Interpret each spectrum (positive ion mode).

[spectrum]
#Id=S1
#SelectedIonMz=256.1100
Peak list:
- [52.9947, 14.5]
- [55.0550, 25.7] C4H7+
- [56.0582, 12.0]
- [57.0706, 100.0] C4H9+
- [58.0739, 17.8]
- [60.0451, 21.8] C2H6NO+
- [67.0550, 13.4] C5H7+
- [69.0706, 64.5] C5H9+
- [70.0739, 20.8]
- [70.1007, 48.7]
- [71.0861, 38.8] C5H11+
- [74.0606, 35.9] C3H8NO+
- [81.0703, 44.9] C6H9+
- [82.0737, 15.5]
- [83.0498, 14.4] C5H7O+
- [83.0860, 40.0] C6H11+
- [84.0895, 22.1]
- [85.1017, 32.8] C6H13+
- [88.0762, 49.1] C4H10NO+
- [93.0704, 19.9] C7H9+
- [94.0736, 20.6]
- [95.0859, 45.4] C7H11+
- [97.0650, 16.8] C6H9O+
- [97.1015, 22.2] C7H13+
- [102.0919, 23.9] C5H12NO+
- [107.0859, 16.7] C8H11+
- [109.1013, 23.3] C8H13+
- [190.0014, 40.2]
- [203.1993, 15.4]
- [220.0933, 13.5]
- [220.2142, 36.1]
- [238.2254, 22.8]
- [239.1261, 12.7]
- [248.1681, 13.3]
Annotation: Likely formula C13H18ClNO2 ([M+H]+, ion C13H19ClNO2+). This scan alone may not settle the call. RT = 7.9 min

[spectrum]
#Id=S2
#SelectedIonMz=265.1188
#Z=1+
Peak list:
- [55.0550, 49.8] C4H7+
- [57.0707, 35.2] C4H9+
- [67.0549, 59.9] C5H7+
- [69.0344, 27.3] C4H5O+
- [69.0706, 45.1] C5H9+
- [71.0499, 33.7] C4H7O+
- [79.0548, 45.3] C6H7+ (*c1ccccc1)
- [81.0704, 75.3] C6H9+
- [83.0498, 37.3] C5H7O+
- [85.0653, 42.9] C5H9O+
- [91.0549, 42.2] C7H7+ benzyl/tropylium
- [93.0704, 100.0] C7H9+ (*Cc1ccccc1)
- [95.0495, 45.0] C6H7O+
- [95.0860, 70.4] C7H11+
- [97.0653, 34.8] C6H9O+
- [99.0446, 83.0] C5H7O2+
- [105.0704, 60.1] C8H9+
- [107.0860, 55.3] C8H11+
- [109.0652, 58.8] C7H9O+
- [109.1017, 45.6] C8H13+
- [111.0813, 24.8] C7H11O+
- [119.0855, 46.1] C9H11+
- [121.0653, 27.4] C8H9O+ (*C(=O)Cc1ccccc1)
- [121.1015, 53.3]
- [123.0808, 51.4] C8H11O+
- [131.0859, 27.6] C10H11+
- [135.0806, 40.2] C9H11O+
- [137.0964, 38.3] C9H13O+
- [145.1016, 28.7] C11H13+
- [159.1172, 42.7] C12H15+
- [161.0963, 36.1] C11H13O+
- [187.1122, 30.9]
- [205.1221, 43.1]
- [207.1016, 45.6] C12H15O3+ (loss of CH2N2O)
- [247.1321, 81.8]
- [247.1697, 37.4]
Annotation: [M+H]+ of C13H16N2O4, probably Phenylacetylglutamine, NC(=O)CCC(NC(=O)Cc1ccccc1)C(=O)O. Class: Carboxylic acids and derivatives. This scan alone may not settle the call. RT = 7.9 min.
Possible structures for C13H16N2O4 [M+H]+ (probability): 75% Phenylacetylglutamine, NC(=O)CCC(NC(=O)Cc1ccccc1)C(=O)O; 25% none of these

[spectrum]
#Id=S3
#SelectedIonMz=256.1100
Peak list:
- [55.0550, 24.7] C4H7+
- [57.0707, 100.0] C4H9+
- [58.0739, 17.5]
- [67.0550, 31.4] C5H7+
- [69.0705, 52.7] C5H9+
- [70.1023, 44.5]
- [71.0861, 63.5] C5H11+
- [74.0605, 42.0] C3H8NO+
- [81.0705, 43.6] C6H9+
- [82.0739, 17.4]
- [83.0860, 42.2] C6H11+
- [83.0942, 11.7]
- [85.0235, 12.3]
- [85.1017, 22.4] C6H13+
- [88.0766, 63.5] C4H10NO+
- [88.0809, 13.6]
- [93.0706, 16.5] C7H9+
- [94.0735, 14.8]
- [95.0860, 37.1] C7H11+
- [97.1021, 14.5] C7H13+
- [99.0447, 16.6] C5H7O2+
- [102.0917, 29.8] C5H12NO+
- [109.1013, 16.1] C8H13+
- [111.0049, 13.2]
- [111.0810, 16.6] C7H11O+
- [122.1049, 23.3]
- [135.1175, 16.4] C10H15+
- [158.8963, 13.6]
- [164.9829, 11.6]
- [190.0012, 52.9]
- [190.0398, 14.5]
- [191.0010, 12.0]
- [220.2141, 32.2]
- [238.2253, 20.0]
Annotation: Likely formula C13H18ClNO2 ([M+H]+, ion C13H19ClNO2+). This scan alone may not settle the call. RT = 7.9 min

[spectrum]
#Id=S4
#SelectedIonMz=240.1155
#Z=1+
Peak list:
- [55.0550, 26.8] C4H7+
- [57.0706, 69.3] C4H9+
- [58.0659, 15.2] C3H8N+
- [59.0500, 54.2] C3H7O+
- [67.0550, 38.6] C5H7+
- [69.0705, 25.5] C5H9+
- [71.0865, 20.0] C5H11+
- [72.0895, 14.9]
- [81.0706, 46.5] C6H9+
- [82.0737, 32.8]
- [83.0864, 20.3] C6H11+
- [86.0126, 15.2]
- [89.0602, 17.4]
- [91.0542, 15.5] C7H7+
- [95.0495, 38.1] C6H7O+
- [95.0860, 61.1] C7H11+
- [96.0896, 29.3]
- [97.1017, 18.3] C7H13+
- [105.0340, 74.8] C7H5O+
- [106.0372, 100.0]
- [109.1016, 37.3] C8H13+
- [158.0480, 35.1]
- [163.0756, 26.3]
- [164.0788, 69.5]
- [168.0410, 16.8]
- [208.0616, 19.0]
Annotation: Ion formula probably C13H19ClNO+. The call may need more than this one scan. RT = 7.9 min

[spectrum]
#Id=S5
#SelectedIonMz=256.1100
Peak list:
- [55.0550, 40.6] C4H7+
- [57.0707, 100.0] C4H9+
- [67.0550, 17.0] C5H7+
- [68.0022, 12.9]
- [69.0706, 44.1] C5H9+
- [70.1005, 38.9]
- [71.0862, 49.3] C5H11+
- [74.0607, 22.2] C3H8NO+
- [79.0548, 16.0] C6H7+
- [81.0704, 40.0] C6H9+
- [82.0736, 22.3]
- [83.0861, 35.7] C6H11+
- [84.0896, 25.1]
- [85.1016, 17.7] C6H13+
- [88.0763, 62.0] C4H10NO+
- [93.0703, 27.5] C7H9+
- [94.0736, 16.1]
- [95.0859, 42.1] C7H11+
- [96.0892, 22.8]
- [97.1016, 24.7] C7H13+
- [98.1045, 15.9]
- [99.9531, 13.1]
- [102.0920, 18.7] C5H12NO+
- [108.0899, 15.4]
- [110.0975, 13.1] C7H12N+
- [122.1049, 17.5]
- [160.0690, 13.3]
- [172.9884, 13.8]
- [190.0019, 42.7]
- [220.2158, 28.3]
- [238.2244, 19.7]
Annotation: Ion formula probably C13H19ClNO2+. This scan alone may not settle the call. RT = 7.9 min

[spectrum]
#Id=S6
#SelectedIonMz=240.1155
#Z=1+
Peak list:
- [55.0551, 33.3] C4H7+
- [57.0707, 100.0] C4H9+
- [58.0658, 17.6] C3H8N+
- [59.0499, 54.7] C3H7O+
- [67.0550, 27.6] C5H7+
- [69.0343, 14.7] C4H5O+
- [69.0706, 29.5] C5H9+
- [71.0862, 38.2] C5H11+
- [76.9609, 13.7]
- [81.0347, 12.5] C5H5O+
- [81.0703, 32.9] C6H9+
- [82.0737, 23.7]
- [83.0861, 23.5] C6H11+
- [85.1017, 21.4] C6H13+
- [95.0495, 18.5] C6H7O+
- [95.0861, 51.1] C7H11+
- [96.0894, 30.4]
- [97.9953, 14.9]
- [105.0339, 49.1] C7H5O+
- [106.0369, 70.0]
- [106.0742, 16.7]
- [114.0919, 20.8] C6H12NO+
- [120.0889, 15.7]
- [124.0904, 14.4]
- [141.0553, 23.2]
- [158.0478, 23.6]
- [163.0754, 28.0]
- [164.0789, 90.7]
- [180.8462, 13.9]
- [183.1737, 15.6]
- [222.1188, 14.1]
- [222.1497, 28.6]
Annotation: Ion formula probably C13H19ClNO+. The call may need more than this one scan. RT = 7.9 min

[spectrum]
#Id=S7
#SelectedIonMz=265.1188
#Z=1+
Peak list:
- [55.0550, 50.1] C4H7+
- [57.0709, 39.0] C4H9+
- [67.0548, 51.5] C5H7+
- [69.0704, 60.0] C5H9+
- [79.0550, 41.1] C6H7+ (*c1ccccc1)
- [81.0706, 73.9] C6H9+
- [83.0862, 32.4] C6H11+
- [85.0656, 40.0] C5H9O+
- [91.0550, 44.9] C7H7+ benzyl/tropylium
- [93.0704, 98.6] C7H9+ (*Cc1ccccc1)
- [95.0499, 47.5] C6H7O+
- [95.0858, 79.4] C7H11+
- [97.0654, 32.9] C6H9O+
- [99.0445, 100.0] C5H7O2+
- [105.0705, 47.7] C8H9+
- [107.0860, 66.9] C8H11+
- [109.0653, 61.1] C7H9O+
- [109.1020, 41.3] C8H13+
- [119.0858, 56.4] C9H11+
- [121.1019, 42.7]
- [123.0810, 38.5] C8H11O+
- [131.0862, 34.3] C10H11+
- [133.1014, 31.9] C10H13+
- [135.0807, 64.2] C9H11O+
- [137.0965, 32.5] C9H13O+
- [145.1019, 34.7] C11H13+
- [147.0809, 43.5] C10H11O+
- [149.0965, 33.1] C10H13O+
- [159.1168, 53.6] C12H15+
- [161.0966, 36.1] C11H13O+
- [187.1127, 43.2]
- [205.1231, 46.0]
- [207.1026, 37.0] C12H15O3+ (loss of CH2N2O)
- [229.1234, 32.2]
- [247.1327, 78.4]
- [247.1691, 36.4]
Annotation: [M+H]+ of C13H16N2O4, probably Phenylacetylglutamine, NC(=O)CCC(NC(=O)Cc1ccccc1)C(=O)O. Class: Carboxylic acids and derivatives. This scan alone may not settle the call. RT = 7.9 min.
Possible structures for C13H16N2O4 [M+H]+ (probability): 75% Phenylacetylglutamine, NC(=O)CCC(NC(=O)Cc1ccccc1)C(=O)O; 25% none of these

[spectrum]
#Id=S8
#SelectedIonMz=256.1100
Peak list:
- [55.0551, 42.0] C4H7+
- [56.0584, 23.0]
- [57.0708, 100.0] C4H9+
- [67.0549, 39.3] C5H7+
- [69.0707, 61.3] C5H9+
- [70.1018, 79.0]
- [71.0861, 46.9] C5H11+
- [74.0608, 40.1] C3H8NO+
- [79.0546, 19.9] C6H7+
- [81.0706, 38.2] C6H9+
- [83.0861, 44.9] C6H11+
- [85.1021, 30.8] C6H13+
- [88.0763, 73.4] C4H10NO+
- [95.0861, 31.3] C7H11+
- [97.1016, 29.3] C7H13+
- [98.8853, 18.4]
- [102.0918, 33.8] C5H12NO+
- [108.0892, 23.4]
- [109.1015, 37.5] C8H13+
- [143.1397, 19.8]
- [190.0016, 32.5]
- [220.2138, 26.1]
- [238.2253, 29.1]
Annotation: Likely formula C13H18ClNO2 ([M+H]+, ion C13H19ClNO2+). This scan alone may not settle the call. RT = 7.9 min

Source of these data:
Source given for the study: chemicals
MS platform: Q Exactive Plus
Preparation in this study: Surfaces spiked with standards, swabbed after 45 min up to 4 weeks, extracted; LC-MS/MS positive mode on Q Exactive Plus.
Setting: Bench surface
Time: 10080 min
Material: phenylacetyl L-glutamine
Dose: 10 uM
Project: Swabbing Project Massive Documents data
Tags: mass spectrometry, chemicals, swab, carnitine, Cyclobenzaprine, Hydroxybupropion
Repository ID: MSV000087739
